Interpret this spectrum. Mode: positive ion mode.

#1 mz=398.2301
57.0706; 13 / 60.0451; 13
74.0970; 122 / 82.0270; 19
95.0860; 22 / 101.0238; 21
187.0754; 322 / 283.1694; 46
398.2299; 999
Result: Tentative composition C22H33NNaO4+. This ion alone may not settle the call. Confidence 0.75. RT 414 s.
Assigned peaks: 398.2299 = precursor; 283.1694 = C19H23O2+; 187.0754 = C12H11O2+; 101.0238 = C4H5O3+; 95.0860 = C7H11+; 82.0270 = C2H5NNaO+; 74.0970 = C4H12N+; 60.0451 = C2H6NO+; 57.0706 = C4H9+

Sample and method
Source given for the study: environmental samples
MS platform: Q Exactive HF
Preparation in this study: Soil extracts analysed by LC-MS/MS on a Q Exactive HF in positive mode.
Material: forest soil
Method: positive mode LC-MS/MS, Q Exactive HF
Setting: forest
Dataset: Tuebingen Forest Soil Meta-Metabolome
Tags: Soil, Meta-Metabolome
